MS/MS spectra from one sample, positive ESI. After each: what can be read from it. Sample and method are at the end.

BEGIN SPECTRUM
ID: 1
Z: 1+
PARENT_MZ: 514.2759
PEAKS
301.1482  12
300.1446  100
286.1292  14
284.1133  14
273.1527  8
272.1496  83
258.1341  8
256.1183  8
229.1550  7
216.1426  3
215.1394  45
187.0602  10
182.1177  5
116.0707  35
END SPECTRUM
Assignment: By mass alone: 116.0707 C5H10NO2+. Formula candidates: C24H40N3O9+ (score 0.24, explains 93%). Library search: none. It comes off at 240 s.

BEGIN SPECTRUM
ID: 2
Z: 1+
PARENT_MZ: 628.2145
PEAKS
307.1009  9
306.0976  100 C15H16NO6+
262.1077  1
261.0956  3
260.0921  31 C14H14NO4+
243.0850  1
242.0814  12 C14H12NO3+
232.0972  2
214.0864  4 C13H12NO2+
198.0916  5 C13H12NO+
196.0759  2
166.0865  3
120.0809  3
END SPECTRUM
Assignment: Best ion formula, uncertain: C30H34N3O12+. Another ion of the same compound would help confirm this. It comes off at 258 s.

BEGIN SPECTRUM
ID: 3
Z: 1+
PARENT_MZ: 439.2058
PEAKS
439.2061  100 C19H32N2NaO8+ precursor
368.1881  4
367.1846  32 C16H28N2NaO6+
341.1406  5
340.1373  44 C14H23NNaO7+
326.1217  9 C13H21NNaO7+
322.1264  4 C14H21NNaO6+
321.1794  2 C15H26N2NaO4+
294.1316  4 C13H21NNaO5+
291.1336  2
268.1157  3 C11H19NNaO5+
253.1525  4 C11H22N2NaO3+
227.0526  2 C8H12NaO6+
120.0809  3
END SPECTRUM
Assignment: C19H32N2NaO8+; most likely C19H32N2O8 as [M+Na]+. No structure assigned. Another ion of the same compound would help confirm this. It comes off at 232 s.

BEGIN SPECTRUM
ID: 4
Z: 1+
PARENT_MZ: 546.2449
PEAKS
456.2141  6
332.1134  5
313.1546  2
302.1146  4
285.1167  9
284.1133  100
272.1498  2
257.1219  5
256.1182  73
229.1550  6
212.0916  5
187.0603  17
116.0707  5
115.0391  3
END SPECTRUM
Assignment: By mass alone: 116.0707 C5H10NO2+. Formula candidates: C27H36N3O9+ (score 0.26, explains 100%). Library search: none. It comes off at 250 s.

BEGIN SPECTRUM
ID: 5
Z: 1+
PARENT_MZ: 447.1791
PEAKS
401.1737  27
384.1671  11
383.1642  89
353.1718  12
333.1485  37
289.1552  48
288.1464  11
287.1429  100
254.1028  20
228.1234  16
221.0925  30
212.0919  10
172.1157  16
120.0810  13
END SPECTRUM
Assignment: Likely calcium adduct ion: CaC15H36N2O8Cl+. It comes off at 219 s.

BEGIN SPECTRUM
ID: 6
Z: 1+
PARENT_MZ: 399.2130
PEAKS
353.1718  3
337.1483  13
336.1447  100 C17H22NO6+
318.1341  4 C17H20NO5+
262.1079  12
244.0972  14
240.1236  3
234.1129  10 C13H16NO3+
226.1077  6 C11H16NO4+
222.1131  5 C12H16NO3+
216.1024  17 C13H14NO2+
212.0921  3
189.0764  5 C8H13O5+
120.0810  31
END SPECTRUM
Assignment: Best ion formula, uncertain: C19H31N2O7+. It comes off at 190 s.

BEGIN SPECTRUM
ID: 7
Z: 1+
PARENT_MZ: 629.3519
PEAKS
408.2608  11
385.1725  22 C16H25N4O7+
368.1642  9
367.1619  100 C16H23N4O6+
357.1768  15
341.1828  9 C15H25N4O5+
323.1720  40 C15H23N4O4+
313.1877  8 C14H25N4O4+
298.1404  22 C13H20N3O5+
295.1769  8 C14H23N4O3+
254.1507  8 C12H20N3O3+
245.1860  7 C12H25N2O3+
241.1185  11 C11H17N2O4+
197.1286  8 C10H17N2O2+
END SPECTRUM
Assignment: Best ion formula, uncertain: C28H49N6O10+. It comes off at 227 s.

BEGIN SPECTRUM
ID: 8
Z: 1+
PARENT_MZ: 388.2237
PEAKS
388.2233  21 C21H30N3O4+ precursor
343.1295  11
291.1707  53 C16H23N2O3+
257.1288  58 C15H17N2O2+
252.1234  38 C13H18NO4+
234.1128  9 C13H16NO3+
229.1339  48 C14H17N2O+
211.0605  9
201.1388  100 C13H17N2+
188.0708  11 C11H10NO2+
167.0341  9 C8H7O4+
139.0391  11 C7H7O3+
132.0809  42 C9H10N+
120.0809  39
END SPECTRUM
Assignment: C21H30N3O4+; most likely C21H29N3O4 as [M+H]+. No structure assigned. It comes off at 208 s.

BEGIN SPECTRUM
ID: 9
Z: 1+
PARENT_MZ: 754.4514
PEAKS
492.3172  4 C25H42N5O5+
459.2612  3
437.1903  5
395.2661  6 C20H35N4O4+
393.2496  3
367.2710  7 C19H35N4O3+
361.1956  13
360.1924  100
297.2006  4
296.1973  34 C15H26N3O3+
263.1394  26 C14H19N2O3+
197.1287  17 C10H17N2O2+
195.1129  4
169.1338  7 C9H17N2O+
END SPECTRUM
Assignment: C39H60N7O8+; most likely C39H59N7O8 as [M+H]+. No structure assigned. Likely class: Polypeptides. It comes off at 226 s.
Ranked candidates for C39H59N7O8 [M+H]+: CC(C)C(N)C(=O)N1CCCC1C(=O)NC(C(=O)NC(C(=O)N1CCCC1C(=O)N1CCCC1C(=O)NC(Cc1ccccc1)C(=O)O)C(C)C)C(C)C (in silico): 0.12; something else: 0.88

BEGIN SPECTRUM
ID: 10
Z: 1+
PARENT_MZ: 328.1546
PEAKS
328.1547  100 C19H22NO4+ precursor
310.1292  1
310.0713  2
305.1653  1
282.0760  1
215.0902  5
214.0865  60 C13H12NO2+
187.0948  1
186.0916  14 C12H12NO+
182.1181  1
168.0811  1
136.0761  1
120.0809  1
116.0709  1
END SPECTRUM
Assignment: C19H22NO4+; most likely C19H21NO4 as [M+H]+. No structure assigned. It comes off at 221 s.

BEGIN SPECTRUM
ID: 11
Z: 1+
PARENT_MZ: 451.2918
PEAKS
433.1974  20
360.1641  14
359.1607  83
286.1290  17
241.1550  29 C12H21N2O3+
240.1235  14 C12H18NO4+
223.1445  77 C12H19N2O2+
212.0921  10 C10H14NO4+
195.1494  69 C11H19N2O+
189.0760  41 C8H13O5+
171.0654  9 C8H11O4+
167.1545  100 C10H19N2+
166.0865  7 C9H12NO2+
120.0810  7
END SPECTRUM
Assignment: Best ion formula, uncertain: C23H39N4O5+. It comes off at 210 s.

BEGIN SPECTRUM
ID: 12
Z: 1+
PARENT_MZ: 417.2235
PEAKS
327.1920  3
300.1446  10 C14H22NO6+
286.1290  11 C13H20NO6+
273.1529  10
272.1495  91 C13H22NO5+
259.1374  6
258.1339  71 C12H20NO5+
240.1233  3
228.1235  3
188.0635  5
187.0603  100 C8H11O5+
182.1178  18 C10H16NO2+
168.1021  13 C9H14NO2+
115.0391  16 C5H7O3+
END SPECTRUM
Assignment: C19H33N2O8+; most likely C19H32N2O8 as [M+H]+. No structure assigned. It comes off at 237 s.

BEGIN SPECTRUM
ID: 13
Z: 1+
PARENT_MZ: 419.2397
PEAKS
327.1925  6 C16H27N2O5+
302.1605  5 C14H24NO6+
288.1449  4 C13H22NO6+
274.1654  9 C13H24NO5+
272.1497  12 C13H22NO5+
256.1548  40 C13H22NO4+
242.1391  25 C12H20NO4+
190.0794  5
189.0760  100 C8H13O5+
187.0604  11 C8H11O5+
182.1179  20 C10H16NO2+
170.0815  5 C8H12NO3+
168.1022  11 C9H14NO2+
115.0392  6 C5H7O3+
END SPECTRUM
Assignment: Best ion formula, uncertain: C19H35N2O8+. It comes off at 192 s.

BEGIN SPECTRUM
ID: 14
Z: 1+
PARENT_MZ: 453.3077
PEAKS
453.3080  2 C23H41N4O5+ precursor
337.2321  2
336.2286  12 C18H30N3O3+
308.2336  1
239.1757  3
224.1480  9
223.1445  100 C12H19N2O2+
211.1806  2
196.1530  2
195.1494  35 C11H19N2O+
168.1578  2
167.1545  30 C10H19N2+
END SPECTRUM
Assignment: C23H41N4O5+; most likely C23H40N4O5 as [M+H]+. No structure assigned. It comes off at 201 s.

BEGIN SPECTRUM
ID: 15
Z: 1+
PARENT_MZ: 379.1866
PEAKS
263.1111  8
262.1078  70 C14H16NO4+
244.0973  29 C14H14NO3+
234.1129  13 C13H16NO3+
217.1059  8
216.1023  100 C13H14NO2+
215.1111  5
214.1077  71 C10H16NO4+
186.1127  44 C9H16NO3+
169.1055  5
168.1022  68 C9H14NO2+
166.0866  19 C9H12NO2+
120.0810  58
114.0551  6 C5H8NO2+
END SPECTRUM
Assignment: C19H27N2O6+; most likely C19H26N2O6 as [M+H]+. No structure assigned. Likely class: Carboxylic acids and derivatives. It comes off at 229 s.

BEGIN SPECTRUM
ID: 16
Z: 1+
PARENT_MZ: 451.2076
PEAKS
451.2055  5 C22H31N2O8+ precursor
334.1292  3
307.1378  4
306.1341  30 C16H20NO5+
286.1291  3
258.1342  10 C12H20NO5+
244.0975  2
216.1024  12 C13H14NO2+
188.0634  2
187.0604  43 C8H11O5+
168.1021  2
121.0843  7
120.0810  100
115.0392  9 C5H7O3+
END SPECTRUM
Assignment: C22H31N2O8+; most likely C22H30N2O8 as [M+H]+. No structure assigned. Likely class: Carboxylic acids and derivatives. This scan alone may not settle the call. It comes off at 254 s.

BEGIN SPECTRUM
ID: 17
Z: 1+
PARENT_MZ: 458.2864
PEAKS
367.2231  6 C19H31N2O5+
341.2079  4 C17H29N2O5+
328.1951  3
327.1919  22 C16H27N2O5+
231.1706  5 C11H23N2O3+
229.1270  10
228.1234  100 C11H18NO4+
214.1442  5 C11H20NO3+
214.1076  9 C10H16NO4+
200.1283  9 C10H18NO3+
182.1178  24 C10H16NO2+
168.1021  3
118.0863  3
114.0551  6 C5H8NO2+
END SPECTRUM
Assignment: C22H40N3O7+; most likely C22H39N3O7 as [M+H]+. No structure assigned. Likely class: Carboxylic acids and derivatives. It comes off at 260 s.

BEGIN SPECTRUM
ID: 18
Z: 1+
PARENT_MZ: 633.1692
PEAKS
345.1086  26 C17H17N2O6+
329.0831  11
328.0796  100 C15H15NNaO6+
284.0898  84 C14H15NNaO4+
272.0917  14 C15H14NO4+
256.0945  17 C13H15NNaO3+
240.0999  95 C13H15NNaO2+
228.1022  9 C14H14NO2+
188.0706  20 C11H10NO2+
142.0629  33 C8H9NNa+
130.0653  17 C9H8N+
121.0262  58 C5H6NaO2+
120.0809  13
120.0421  12 C5H7NNaO+
END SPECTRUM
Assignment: Best ion formula, uncertain: C30H30N2NaO12+. Likely class: Carboxylic acids and derivatives. It comes off at 258 s.

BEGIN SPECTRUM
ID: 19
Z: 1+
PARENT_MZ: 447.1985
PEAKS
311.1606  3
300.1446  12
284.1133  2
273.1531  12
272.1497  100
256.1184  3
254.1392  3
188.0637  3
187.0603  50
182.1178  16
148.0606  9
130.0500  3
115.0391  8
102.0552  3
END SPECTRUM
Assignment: By mass alone: 148.0606 C5H10NO4+, 115.0391 C5H7O3+. Formula candidates: C20H35N2O5S2+ (score 0.17, explains 97%). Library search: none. It comes off at 191 s.

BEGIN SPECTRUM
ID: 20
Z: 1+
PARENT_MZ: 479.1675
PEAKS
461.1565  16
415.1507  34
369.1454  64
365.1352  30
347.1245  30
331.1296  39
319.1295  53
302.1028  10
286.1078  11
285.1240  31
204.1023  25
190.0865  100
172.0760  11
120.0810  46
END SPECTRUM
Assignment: Losses from the precursor: H2O to 461.1565, CH2O2 + H2O to 415.1507, C5H8O4 to 347.1245. Formula candidates: C22H27N2O10+ (score 0.53, explains 100%); C23H31N2O5S2+ (score 0.28, explains 97%). If right, neutral C22H26N2O10, [M+H]+. Under C22H27N2O10+: assigned ions: 461.1565 C22H25N2O9+, 415.1507 C21H23N2O7+, 369.1454 C20H21N2O5+, 365.1352 C17H21N2O7+, 347.1245 C17H19N2O6+, 331.1296 C17H19N2O5+, 319.1295 C16H19N2O5+, 302.1028 C16H16NO5+, 286.1078 C16H16NO4+, 285.1240 C16H17N2O3+, 204.1023 C12H14NO2+, 190.0865 C11H12NO2+, 172.0760 C11H10NO+. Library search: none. It comes off at 193 s.

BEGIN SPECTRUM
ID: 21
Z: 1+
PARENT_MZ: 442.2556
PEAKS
325.1763  17 C16H25N2O5+
311.1607  11 C15H23N2O5+
262.1079  11
232.0972  15 C13H14NO3+
229.1550  10 C11H21N2O3+
228.1235  10 C11H18NO4+
216.1023  21 C13H14NO2+
214.1077  16 C10H16NO4+
212.0921  100 C10H14NO4+
198.0763  18 C9H12NO4+
184.0971  10 C9H14NO3+
162.0917  14 C10H12NO+
120.0810  14
116.0708  12 C5H10NO2+
END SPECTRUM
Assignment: C21H36N3O7+; most likely C21H35N3O7 as [M+H]+. No structure assigned. Likely class: Carboxylic acids and derivatives. This scan alone may not settle the call. It comes off at 216 s.

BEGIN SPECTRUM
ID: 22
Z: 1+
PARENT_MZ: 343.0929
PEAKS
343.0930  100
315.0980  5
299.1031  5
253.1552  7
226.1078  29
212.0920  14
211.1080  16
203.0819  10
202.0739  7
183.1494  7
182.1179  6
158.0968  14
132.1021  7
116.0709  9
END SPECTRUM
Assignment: Likely calcium adduct ion: CaC11H19N4O6+. It comes off at 212 s.

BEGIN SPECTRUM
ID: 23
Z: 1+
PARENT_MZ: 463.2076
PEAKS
445.1975  14 C23H29N2O7+
417.2029  13 C22H29N2O6+
400.1956  15
399.1919  83 C22H27N2O5+
353.1865  28 C21H25N2O3+
349.1763  63 C18H25N2O5+
331.1296  15 C17H19N2O5+
304.1740  10
303.1707  100 C17H23N2O3+
285.1238  55 C16H17N2O3+
252.1234  15 C13H18NO4+
188.1437  19 C13H18N+
172.0759  12 C11H10NO+
120.0809  48
END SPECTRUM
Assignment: C23H31N2O8+; most likely C23H30N2O8 as [M+H]+. No structure assigned. Likely class: Carboxylic acids and derivatives. This scan alone may not settle the call. It comes off at 273 s.

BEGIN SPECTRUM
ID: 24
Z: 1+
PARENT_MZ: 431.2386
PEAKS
318.0926  2
300.1448  10 C14H22NO6+
273.1530  8
272.1497  100 C13H22NO5+
254.1390  4 C13H20NO4+
228.1233  3
188.0637  2
187.0604  50 C8H11O5+
183.1213  1
182.1179  22 C10H16NO2+
159.0919  1
132.1021  3
115.0391  8 C5H7O3+
114.0551  2
END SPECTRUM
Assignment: C20H35N2O8+; most likely C20H34N2O8 as [M+H]+. No structure assigned. It comes off at 257 s.

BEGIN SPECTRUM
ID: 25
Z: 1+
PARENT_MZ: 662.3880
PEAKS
391.2541  5
390.2506  34 C20H32N5O3+
362.2556  6 C19H32N5O2+
342.2392  6
278.1701  10
277.1664  100 C14H21N4O2+
250.1750  3
249.1714  29 C13H21N4O+
235.1276  2
234.1241  42 C12H16N3O2+
229.1551  10 C11H21N2O3+
211.1444  2
120.0809  2
110.0715  2
END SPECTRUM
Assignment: Best ion formula, uncertain: C32H52N7O8+. Another ion of the same compound would help confirm this. It comes off at 235 s.

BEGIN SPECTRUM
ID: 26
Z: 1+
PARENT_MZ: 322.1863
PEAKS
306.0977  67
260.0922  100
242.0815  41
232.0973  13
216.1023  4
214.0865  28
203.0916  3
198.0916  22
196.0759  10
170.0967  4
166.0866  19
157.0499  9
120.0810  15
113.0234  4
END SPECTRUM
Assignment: Ion formula C14H28NO7+; adduct and structure open. This scan alone may not settle the call. Some main peaks are unassigned, so the spectrum may be mixed. It comes off at 255 s.

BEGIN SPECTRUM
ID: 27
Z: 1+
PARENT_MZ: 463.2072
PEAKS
417.2024  34 C22H29N2O6+
400.1949  18
399.1921  100 C22H27N2O5+
343.1295  36 C18H19N2O5+
333.1452  19 C17H21N2O5+
315.1344  71 C17H19N2O4+
303.1707  48 C17H23N2O3+
299.1608  24 C14H23N2O5+
282.1342  52 C14H20NO5+
281.1500  57 C14H21N2O4+
258.1341  28 C12H20NO5+
236.1286  23 C13H18NO3+
225.0874  52 C10H13N2O4+
168.0658  17 C8H10NO3+
END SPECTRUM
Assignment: C23H31N2O8+; most likely C23H30N2O8 as [M+H]+. No structure assigned. Likely class: Carboxylic acids and derivatives. It comes off at 241 s.

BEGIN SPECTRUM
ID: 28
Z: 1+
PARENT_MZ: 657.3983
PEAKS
459.2611  3
361.1957  13
360.1924  100 C19H26N3O4+
340.1371  2
296.1974  2
264.1430  2
263.1395  28 C14H19N2O3+
199.1444  8 C10H19N2O2+
197.1288  4 C10H17N2O2+
195.1131  3
171.1495  3
169.1339  2
166.0865  1
126.0552  2
END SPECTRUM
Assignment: [M+H]+ of C34H52N6O7; probably CC(C)C(N)C(=O)NC(C(=O)NC(C(=O)N1CCCC1C(=O)N1CCCC1C(=O)NC(Cc1ccccc1)C(=O)O)C(C)C)C(C)C or a near isomer. Likely class: Polypeptides. It comes off at 213 s.
Ranked candidates for C34H52N6O7 [M+H]+: CC(C)C(N)C(=O)NC(C(=O)NC(C(=O)N1CCCC1C(=O)N1CCCC1C(=O)NC(Cc1ccccc1)C(=O)O)C(C)C)C(C)C: 0.72; something else: 0.28

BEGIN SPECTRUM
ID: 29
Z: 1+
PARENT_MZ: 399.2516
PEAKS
299.1622  20 C12H28O6P+ (*OP(=O)(OCCOCCCC)OCCOCCCC)
296.2953  5
243.0991  3
200.0763  4
199.0732  100 C6H16O5P+
153.0911  4
143.0107  17 C2H8O5P+
123.0803  8 C8H11O+
123.0416  4
121.1012  4
115.0754  4 C6H11O2+
113.0599  5 C6H9O2+
109.1012  7 C8H13+
101.0964  14 C6H13O+ (*CCOCCCC)
END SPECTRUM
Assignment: [M+H]+ of C18H39O7P, probably Tri(butoxyethyl)phosphate, CCCCOCCOP(=O)(OCCOCCCC)OCCOCCCC. Likely class: Organic phosphoric acids and derivatives. It comes off at 450 s.
Ranked candidates for C18H39O7P [M+H]+: Tri(butoxyethyl)phosphate, CCCCOCCOP(=O)(OCCOCCCC)OCCOCCCC: 0.88; something else: 0.12

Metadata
Organism or sample type: Streptomyces sp. BK438
Mass spectrometer: Q Exactive
This injection: material: culture supernatant; method: C18 reverse phase, positive mode, Q Exactive; extract: methanol-water (1:1); medium: R2A; strain: Streptomyces sp. BK438
Project: Populus trees 153 microbial isolates
